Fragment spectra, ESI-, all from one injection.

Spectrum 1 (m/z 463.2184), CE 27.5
[59.0125, 89]  [69.9326, 5]  [71.0125, 23]  [73.0282, 5]
[75.0075, 5]  [85.0282, 9]  [87.0075, 16]  [89.0231, 15]
[101.0232, 13]  [113.0232, 8]  [119.0337, 9]  [209.1178, 9][C12H17O3-]
[241.0730, 11][C11H13O6-]  [241.1441, 30][C13H21O4-]  [373.1398, 9]  [403.1971, 100][C19H31O9-]
[404.2010, 10]  [419.1576, 17][C18H27O11-]
Which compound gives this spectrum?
Ion formula probably C21H35O11-. This spectrum alone may not be enough to confirm it. (p = 0.56).

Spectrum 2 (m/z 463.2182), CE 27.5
[59.0125, 6]  [71.0125, 4]  [83.0489, 5]  [85.0283, 3]
[89.0231, 3]  [101.0231, 4]  [113.0233, 2]  [163.1120, 4]
[165.1277, 2]  [209.1176, 100][C12H17O3-]  [210.1210, 5]  [227.1283, 17][C12H19O4-]
[253.0926, 14][C9H17O8-]
Identity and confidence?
Ion formula probably C21H35O11-. This spectrum alone may not be enough to confirm it. (p = 0.54).

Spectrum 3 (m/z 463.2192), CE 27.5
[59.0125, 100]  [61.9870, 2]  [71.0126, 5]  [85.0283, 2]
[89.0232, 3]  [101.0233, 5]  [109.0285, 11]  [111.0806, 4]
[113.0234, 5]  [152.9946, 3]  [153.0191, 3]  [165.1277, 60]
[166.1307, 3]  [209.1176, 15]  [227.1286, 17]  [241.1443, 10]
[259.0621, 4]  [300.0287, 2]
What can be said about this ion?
Tentative formulas, best first: C22H31N4O7-, score 0.19.

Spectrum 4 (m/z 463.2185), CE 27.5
[59.0125, 9]  [71.0124, 5]  [83.0490, 5]  [85.0282, 11]
[89.0234, 4]  [101.0232, 5]  [129.0182, 5]  [191.0555, 4]
[205.0346, 4]  [209.1176, 100][C12H17O3-]  [210.1210, 5]  [223.0453, 5][C7H11O8-]
[227.1283, 18][C12H19O4-]  [253.0926, 14][C9H17O8-]  [257.0815, 5]  [271.0248, 5]
[300.0264, 8]  [301.0347, 7]
Which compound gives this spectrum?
Ion formula probably C21H35O11-. This spectrum alone may not be enough to confirm it. (p = 0.57).

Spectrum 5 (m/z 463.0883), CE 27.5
[59.0125, 11]  [109.0286, 8][C6H5O2-]  [133.0282, 12]  [137.0231, 6]
[149.0233, 14]  [165.0186, 8][C8H5O4-]  [269.0464, 7][C15H9O5-]  [297.0404, 11][C16H9O6-]
[299.0555, 9][C16H11O6-]  [300.0275, 19][C15H8O7-•]  [301.0353, 15][C15H9O7-]  [313.0349, 13][C16H9O7-]
[315.0522, 7][C16H11O7-]  [343.0454, 100][C17H11O8-]  [344.0498, 9]  [373.0560, 21][C18H13O9-]
[445.0768, 10][C21H17O11-]  [463.0873, 67][C21H19O12- precursor]
What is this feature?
Tentatively O=c1c(O)c(-c2ccc(O)c(O)c2)oc2c(C3OC(CO)C(O)C(O)C3O)c(O)cc(O)c12 or a related isomer (C21H20O12, [M-H]-). (p = 0.50).

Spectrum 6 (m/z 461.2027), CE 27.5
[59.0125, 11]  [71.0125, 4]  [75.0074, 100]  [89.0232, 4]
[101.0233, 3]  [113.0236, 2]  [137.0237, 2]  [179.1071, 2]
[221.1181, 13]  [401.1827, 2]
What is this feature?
Ion formula C21H33O11-; adduct and structure open.

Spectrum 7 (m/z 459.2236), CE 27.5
[59.0125, 18]  [69.0333, 3]  [71.0125, 6]  [85.0282, 2]
[89.0231, 5]  [101.0232, 6]  [113.0233, 4]  [161.0448, 2]
[167.1071, 3]  [179.1433, 3]  [195.1385, 10][C12H19O2-]  [205.1228, 10][C13H17O2-]
[223.1335, 100][C13H19O3-]  [224.1370, 7]  [253.0927, 17][C9H17O8-]  [423.2232, 2]
[459.2267, 4][C22H35O10- precursor]
Identity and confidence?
Likely formula C22H36O10 ([M-H]-, ion C22H35O10-). (p = 0.86).

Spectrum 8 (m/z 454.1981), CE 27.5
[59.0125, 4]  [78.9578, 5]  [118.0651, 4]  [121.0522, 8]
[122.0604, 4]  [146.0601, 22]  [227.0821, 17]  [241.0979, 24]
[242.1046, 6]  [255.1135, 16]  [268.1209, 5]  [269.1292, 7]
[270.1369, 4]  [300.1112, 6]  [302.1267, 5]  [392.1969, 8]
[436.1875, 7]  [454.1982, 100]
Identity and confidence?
Losses from the precursor: H2O to 436.1875. Fragments with one fitting formula: 121.0522 C5H5N4-.

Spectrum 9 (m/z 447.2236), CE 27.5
[59.0126, 10]  [71.0125, 4]  [89.0232, 4]  [101.0233, 5]
[183.1384, 6][C11H19O2-]  [211.1335, 100][C12H19O3-]  [212.1369, 6]  [253.0927, 12][C9H17O8-]
[284.0333, 5]  [285.0404, 9]
Which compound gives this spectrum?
Likely formula C21H36O10 ([M-H]-, ion C21H35O10-). (p = 0.85).

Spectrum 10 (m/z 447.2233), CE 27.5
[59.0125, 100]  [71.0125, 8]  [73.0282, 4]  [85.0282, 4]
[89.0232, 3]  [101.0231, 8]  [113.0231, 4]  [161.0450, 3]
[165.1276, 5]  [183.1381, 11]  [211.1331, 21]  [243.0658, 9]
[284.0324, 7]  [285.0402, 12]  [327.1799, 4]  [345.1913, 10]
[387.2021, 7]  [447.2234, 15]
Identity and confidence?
Ion formula probably C21H35O10-. This spectrum alone may not be enough to confirm it.

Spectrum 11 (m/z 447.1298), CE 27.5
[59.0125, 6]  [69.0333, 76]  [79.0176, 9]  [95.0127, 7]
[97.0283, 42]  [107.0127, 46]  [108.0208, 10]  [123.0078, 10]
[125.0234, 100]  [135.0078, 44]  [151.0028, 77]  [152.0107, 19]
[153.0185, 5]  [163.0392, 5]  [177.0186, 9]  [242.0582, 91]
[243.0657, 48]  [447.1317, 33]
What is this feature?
Ion formula probably C22H23O10-. This spectrum alone may not be enough to confirm it.

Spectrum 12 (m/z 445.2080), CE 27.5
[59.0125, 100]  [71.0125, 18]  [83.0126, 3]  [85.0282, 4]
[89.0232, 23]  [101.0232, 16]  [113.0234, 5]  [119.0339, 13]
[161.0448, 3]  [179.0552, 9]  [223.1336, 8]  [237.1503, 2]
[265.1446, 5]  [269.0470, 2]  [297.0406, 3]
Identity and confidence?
Ion formula probably C21H33O10-. This spectrum alone may not be enough to confirm it.

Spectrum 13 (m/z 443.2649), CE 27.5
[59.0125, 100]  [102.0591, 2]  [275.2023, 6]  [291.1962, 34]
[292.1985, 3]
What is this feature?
Ion formula probably C23H39O8-.

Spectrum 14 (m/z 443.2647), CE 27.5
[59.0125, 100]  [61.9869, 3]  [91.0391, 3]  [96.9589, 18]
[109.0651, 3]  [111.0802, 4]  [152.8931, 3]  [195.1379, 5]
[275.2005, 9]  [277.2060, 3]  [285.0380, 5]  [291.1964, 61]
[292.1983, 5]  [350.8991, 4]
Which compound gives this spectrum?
Ion formula probably C23H39O8-.

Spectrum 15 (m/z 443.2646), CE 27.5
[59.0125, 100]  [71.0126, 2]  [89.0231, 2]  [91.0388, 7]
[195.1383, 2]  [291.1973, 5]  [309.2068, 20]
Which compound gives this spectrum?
Ion formula probably C23H39O8-. This spectrum alone may not be enough to confirm it.

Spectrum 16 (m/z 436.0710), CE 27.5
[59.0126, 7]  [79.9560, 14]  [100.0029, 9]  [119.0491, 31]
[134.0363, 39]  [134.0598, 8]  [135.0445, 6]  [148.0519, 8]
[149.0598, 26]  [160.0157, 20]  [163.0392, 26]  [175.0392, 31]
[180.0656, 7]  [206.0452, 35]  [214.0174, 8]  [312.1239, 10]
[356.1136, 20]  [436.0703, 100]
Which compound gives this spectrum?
Losses from the precursor: SO3 to 356.1136.

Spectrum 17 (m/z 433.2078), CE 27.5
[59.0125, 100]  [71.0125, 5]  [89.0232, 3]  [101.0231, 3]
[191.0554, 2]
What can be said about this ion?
Ion formula C20H33O10-; adduct and structure open.

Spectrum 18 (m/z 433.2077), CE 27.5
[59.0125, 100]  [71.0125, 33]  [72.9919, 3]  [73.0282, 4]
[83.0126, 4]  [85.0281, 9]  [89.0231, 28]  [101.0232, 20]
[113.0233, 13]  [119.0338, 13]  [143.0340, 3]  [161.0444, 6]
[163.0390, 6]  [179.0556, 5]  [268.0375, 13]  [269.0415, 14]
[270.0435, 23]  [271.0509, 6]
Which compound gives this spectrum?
Ion formula probably C20H33O10-. This spectrum alone may not be enough to confirm it.

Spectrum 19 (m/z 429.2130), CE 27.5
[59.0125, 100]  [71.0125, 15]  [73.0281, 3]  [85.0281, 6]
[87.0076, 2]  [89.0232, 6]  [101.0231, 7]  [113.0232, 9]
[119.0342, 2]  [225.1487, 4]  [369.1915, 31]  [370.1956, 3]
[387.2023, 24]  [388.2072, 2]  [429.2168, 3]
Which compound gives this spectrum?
Losses from the precursor: C2H2O to 387.2023, C2H4O2 to 369.1915.

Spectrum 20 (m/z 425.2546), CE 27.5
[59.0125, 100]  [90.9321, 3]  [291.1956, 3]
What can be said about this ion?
Ion formula probably C23H37O7-.

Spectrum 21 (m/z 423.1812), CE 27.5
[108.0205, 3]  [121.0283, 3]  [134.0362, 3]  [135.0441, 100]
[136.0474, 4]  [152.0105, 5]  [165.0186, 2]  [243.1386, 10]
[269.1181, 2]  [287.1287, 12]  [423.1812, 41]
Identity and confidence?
Likely formula C25H28O6 ([M-H]-, ion C25H27O6-).

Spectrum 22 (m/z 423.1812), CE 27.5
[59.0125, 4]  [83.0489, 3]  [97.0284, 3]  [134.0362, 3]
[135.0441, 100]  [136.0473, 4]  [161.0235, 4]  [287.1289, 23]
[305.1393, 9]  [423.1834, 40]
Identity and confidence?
Ion formula C25H27O6-; adduct and structure open.

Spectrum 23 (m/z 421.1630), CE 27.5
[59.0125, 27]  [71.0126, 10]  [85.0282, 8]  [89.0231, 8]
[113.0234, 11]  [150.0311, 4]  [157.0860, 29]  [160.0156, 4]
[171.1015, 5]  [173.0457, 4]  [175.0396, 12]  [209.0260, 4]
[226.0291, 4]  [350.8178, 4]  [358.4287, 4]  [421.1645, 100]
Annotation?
Fragments with one fitting formula: 173.0457 C7H9O5-, 150.0311 C6H4N3O2-.

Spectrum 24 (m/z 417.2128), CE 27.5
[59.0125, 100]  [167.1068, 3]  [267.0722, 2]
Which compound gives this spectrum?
Ion formula probably C20H33O9-.

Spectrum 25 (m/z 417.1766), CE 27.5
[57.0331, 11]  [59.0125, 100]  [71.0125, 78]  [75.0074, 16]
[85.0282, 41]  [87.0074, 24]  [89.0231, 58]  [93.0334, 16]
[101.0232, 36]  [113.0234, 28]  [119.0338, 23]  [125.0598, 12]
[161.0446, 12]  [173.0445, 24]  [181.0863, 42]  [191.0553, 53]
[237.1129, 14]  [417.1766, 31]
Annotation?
Ion formula probably C19H29O10-. This spectrum alone may not be enough to confirm it.

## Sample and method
Source given for the study: Wisteria sinensis
Instrument: Q Exactive
Data set: Reference metabolome of Wisteria sinensis, several tissues, redundant spectra removed
